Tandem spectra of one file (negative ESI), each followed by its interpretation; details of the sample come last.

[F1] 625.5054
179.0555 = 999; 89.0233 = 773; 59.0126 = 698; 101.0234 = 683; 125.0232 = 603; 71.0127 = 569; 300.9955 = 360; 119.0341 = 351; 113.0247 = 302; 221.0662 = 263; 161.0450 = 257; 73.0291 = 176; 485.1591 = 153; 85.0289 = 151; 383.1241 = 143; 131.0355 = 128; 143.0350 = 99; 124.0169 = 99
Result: No confident formula. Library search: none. The spectrum may be mixed. Elutes at 4.8 min. Collision energy 40.

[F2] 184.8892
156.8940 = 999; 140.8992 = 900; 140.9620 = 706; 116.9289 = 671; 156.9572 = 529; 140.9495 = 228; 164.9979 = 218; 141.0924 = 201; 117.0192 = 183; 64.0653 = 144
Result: Likely inorganic or metal-containing ion. Confidence 0.80. The spectrum may be mixed. Elutes at 4.5 min. Collision energy 40.

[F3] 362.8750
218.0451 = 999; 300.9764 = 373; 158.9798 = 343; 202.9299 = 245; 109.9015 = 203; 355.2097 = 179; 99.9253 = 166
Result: Likely inorganic or metal-containing ion. Confidence 0.65. The spectrum may be mixed. Elutes at 4.5 min. Collision energy 40.

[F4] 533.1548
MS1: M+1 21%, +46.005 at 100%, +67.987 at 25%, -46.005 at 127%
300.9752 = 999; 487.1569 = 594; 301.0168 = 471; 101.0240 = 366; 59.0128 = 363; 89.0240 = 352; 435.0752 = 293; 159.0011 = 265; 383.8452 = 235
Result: No confident formula. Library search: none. Elutes at 5.0 min. Collision energy 40.

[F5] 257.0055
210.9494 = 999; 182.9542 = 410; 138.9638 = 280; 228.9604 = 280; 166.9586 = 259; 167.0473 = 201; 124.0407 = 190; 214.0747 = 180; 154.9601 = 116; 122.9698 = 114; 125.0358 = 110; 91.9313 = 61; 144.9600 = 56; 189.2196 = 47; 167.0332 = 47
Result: Likely inorganic or metal-containing ion. Confidence 0.65. The spectrum may be mixed. Elutes at 4.7 min. Collision energy 40.

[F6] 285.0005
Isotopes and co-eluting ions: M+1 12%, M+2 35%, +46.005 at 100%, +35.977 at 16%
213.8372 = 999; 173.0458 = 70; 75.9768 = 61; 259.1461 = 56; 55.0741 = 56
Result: Likely inorganic or metal-containing ion. Confidence 0.65. Elutes at 4.6 min. Collision energy 40.

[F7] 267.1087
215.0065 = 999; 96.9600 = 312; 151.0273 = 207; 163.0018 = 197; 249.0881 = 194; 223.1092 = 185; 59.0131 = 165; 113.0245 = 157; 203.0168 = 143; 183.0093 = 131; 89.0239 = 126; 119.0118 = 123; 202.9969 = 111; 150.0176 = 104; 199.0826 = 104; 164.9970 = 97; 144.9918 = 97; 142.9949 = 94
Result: No confident formula. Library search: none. The spectrum may be mixed. Elutes at 5.0 min. Collision energy 40.

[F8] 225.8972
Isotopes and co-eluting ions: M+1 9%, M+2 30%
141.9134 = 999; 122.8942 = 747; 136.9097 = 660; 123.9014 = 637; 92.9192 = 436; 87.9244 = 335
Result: Likely inorganic or metal-containing ion. Confidence 0.80. Elutes at 4.6 min. Collision energy 40.

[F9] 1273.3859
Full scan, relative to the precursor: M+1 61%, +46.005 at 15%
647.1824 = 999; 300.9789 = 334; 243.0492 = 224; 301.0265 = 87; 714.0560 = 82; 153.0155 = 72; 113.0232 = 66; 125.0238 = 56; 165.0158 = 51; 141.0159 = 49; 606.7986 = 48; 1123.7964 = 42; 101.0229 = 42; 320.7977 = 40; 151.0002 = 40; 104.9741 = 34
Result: No confident formula. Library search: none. Elutes at 4.8 min. Collision energy 40.

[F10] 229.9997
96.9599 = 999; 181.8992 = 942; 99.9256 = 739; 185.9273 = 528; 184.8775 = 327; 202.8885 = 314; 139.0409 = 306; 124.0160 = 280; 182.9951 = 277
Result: Likely inorganic or metal-containing ion. Confidence 0.65. The spectrum may be mixed. Elutes at 4.7 min. Collision energy 40.

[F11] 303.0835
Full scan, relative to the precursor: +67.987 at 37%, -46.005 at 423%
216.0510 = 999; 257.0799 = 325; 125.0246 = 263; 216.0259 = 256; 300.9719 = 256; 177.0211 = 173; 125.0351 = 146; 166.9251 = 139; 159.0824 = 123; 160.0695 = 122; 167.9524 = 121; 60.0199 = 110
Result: Ion formula probably C11H15N2O8-. Elutes at 4.7 min. Collision energy 40.

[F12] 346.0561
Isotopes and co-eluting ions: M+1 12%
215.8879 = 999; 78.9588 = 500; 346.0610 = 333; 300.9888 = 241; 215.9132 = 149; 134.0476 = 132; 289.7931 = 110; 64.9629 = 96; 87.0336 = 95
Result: C10H13N5O7P-; most likely C10H14N5O7P as [M-H]-. No structure assigned. Some main peaks are unassigned, so the spectrum may be mixed. Elutes at 4.6 min. Collision energy 40.

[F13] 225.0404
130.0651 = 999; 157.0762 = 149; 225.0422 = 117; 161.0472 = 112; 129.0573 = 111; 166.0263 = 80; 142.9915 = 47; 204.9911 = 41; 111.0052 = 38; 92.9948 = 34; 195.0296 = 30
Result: The ion is C10H9O6-. Another ion of the same compound would help confirm this. The spectrum may be mixed. Elutes at 5.3 min. Collision energy 40.

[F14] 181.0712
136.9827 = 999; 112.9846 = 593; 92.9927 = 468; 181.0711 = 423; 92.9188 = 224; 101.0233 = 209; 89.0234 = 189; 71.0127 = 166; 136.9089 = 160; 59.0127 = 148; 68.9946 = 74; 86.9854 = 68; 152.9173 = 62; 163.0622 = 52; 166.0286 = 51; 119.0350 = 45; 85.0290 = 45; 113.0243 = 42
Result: No confident formula. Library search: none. The spectrum may be mixed. Elutes at 4.6 min. Collision energy 40.

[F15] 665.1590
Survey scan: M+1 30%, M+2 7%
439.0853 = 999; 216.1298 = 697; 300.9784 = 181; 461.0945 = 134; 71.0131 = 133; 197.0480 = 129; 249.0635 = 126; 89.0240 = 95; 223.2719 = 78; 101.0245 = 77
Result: No confident formula. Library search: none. Elutes at 5.2 min. Collision energy 40.

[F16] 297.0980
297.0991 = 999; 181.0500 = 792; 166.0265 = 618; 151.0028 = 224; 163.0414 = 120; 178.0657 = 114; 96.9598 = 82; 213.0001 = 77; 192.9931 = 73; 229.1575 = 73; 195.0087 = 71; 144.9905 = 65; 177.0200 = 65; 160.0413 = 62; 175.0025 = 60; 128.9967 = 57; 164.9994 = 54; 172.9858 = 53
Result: Candidate ion formulas, none certain: C14H17O7- (score 0.88, explains 36%). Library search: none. The spectrum may be mixed. Elutes at 5.2 min. Collision energy 40.

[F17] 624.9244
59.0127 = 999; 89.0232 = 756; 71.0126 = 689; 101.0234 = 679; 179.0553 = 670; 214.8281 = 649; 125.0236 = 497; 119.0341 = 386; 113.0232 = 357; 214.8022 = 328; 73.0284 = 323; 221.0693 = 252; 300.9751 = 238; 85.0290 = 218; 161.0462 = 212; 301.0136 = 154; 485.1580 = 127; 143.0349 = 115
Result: No confident formula. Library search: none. The spectrum may be mixed. Elutes at 4.8 min. Collision energy 40.

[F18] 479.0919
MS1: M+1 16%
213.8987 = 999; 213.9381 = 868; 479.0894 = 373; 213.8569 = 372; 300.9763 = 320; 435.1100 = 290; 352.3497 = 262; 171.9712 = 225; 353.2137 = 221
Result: Likely inorganic or metal-containing ion. Confidence 0.65. Elutes at 4.7 min. Collision energy 40.

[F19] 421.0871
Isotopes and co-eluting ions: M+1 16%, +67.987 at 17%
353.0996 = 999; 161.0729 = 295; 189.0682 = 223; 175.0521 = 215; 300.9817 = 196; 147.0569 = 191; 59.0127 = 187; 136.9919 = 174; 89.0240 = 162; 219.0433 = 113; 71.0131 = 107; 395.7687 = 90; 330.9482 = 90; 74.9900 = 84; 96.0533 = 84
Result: Ion formula probably C16H18N2NaO10-. Another ion of the same compound would help confirm this. Elutes at 5.1 min. Collision energy 40.

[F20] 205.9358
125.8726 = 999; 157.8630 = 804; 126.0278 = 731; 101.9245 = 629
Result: Likely inorganic or metal-containing ion. Confidence 0.80. The spectrum may be mixed. Elutes at 4.6 min. Collision energy 40.

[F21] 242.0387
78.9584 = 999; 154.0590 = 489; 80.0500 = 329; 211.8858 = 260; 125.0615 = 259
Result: Ion formula probably C10H9O7-. The selected precursor is its M+1 isotope peak. The spectrum may be mixed. Elutes at 4.7 min. Collision energy 40.

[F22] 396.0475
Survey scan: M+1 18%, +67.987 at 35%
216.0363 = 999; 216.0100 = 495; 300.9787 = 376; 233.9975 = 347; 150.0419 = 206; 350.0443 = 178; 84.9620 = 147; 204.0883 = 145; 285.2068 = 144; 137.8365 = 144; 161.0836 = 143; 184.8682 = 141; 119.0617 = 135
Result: Candidate ion formulas, none certain: C16H12F2N3O5S- (score 0.39, explains 70%). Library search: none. Elutes at 4.6 min. Collision energy 40.

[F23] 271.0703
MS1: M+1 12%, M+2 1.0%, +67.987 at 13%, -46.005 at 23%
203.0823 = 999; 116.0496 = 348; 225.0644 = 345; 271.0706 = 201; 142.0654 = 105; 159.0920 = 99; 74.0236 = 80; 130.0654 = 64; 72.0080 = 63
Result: The ion is C12H12N2NaO4-. Another ion of the same compound would help confirm this. Elutes at 5.2 min. Collision energy 40.

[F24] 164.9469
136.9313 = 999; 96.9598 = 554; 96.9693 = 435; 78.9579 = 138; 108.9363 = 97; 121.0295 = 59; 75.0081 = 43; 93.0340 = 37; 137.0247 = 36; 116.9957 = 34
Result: Likely inorganic or metal-containing ion. Confidence 0.80. The spectrum may be mixed. Elutes at 4.5 min. Collision energy 40.

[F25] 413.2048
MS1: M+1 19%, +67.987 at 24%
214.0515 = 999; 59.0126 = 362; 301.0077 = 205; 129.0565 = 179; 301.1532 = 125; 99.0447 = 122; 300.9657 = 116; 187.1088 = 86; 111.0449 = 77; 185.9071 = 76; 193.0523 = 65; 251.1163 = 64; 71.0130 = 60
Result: Candidate ion formulas, none certain: C18H29N4O7- (score 0.16, explains 65%). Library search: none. Elutes at 5.2 min. Collision energy 40.

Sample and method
Organism or sample type: Triticum aestivum
Instrument: Thermo Q Exactive HF-X Orbitrap
Study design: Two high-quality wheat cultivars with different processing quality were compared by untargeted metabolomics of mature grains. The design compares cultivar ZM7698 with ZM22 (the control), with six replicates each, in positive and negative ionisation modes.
Strain: Zhengmai 7698
Material: grain
Extract: 80% methanol
Method: negative polarity, C18
Run details: cultivar: ZM7698
Data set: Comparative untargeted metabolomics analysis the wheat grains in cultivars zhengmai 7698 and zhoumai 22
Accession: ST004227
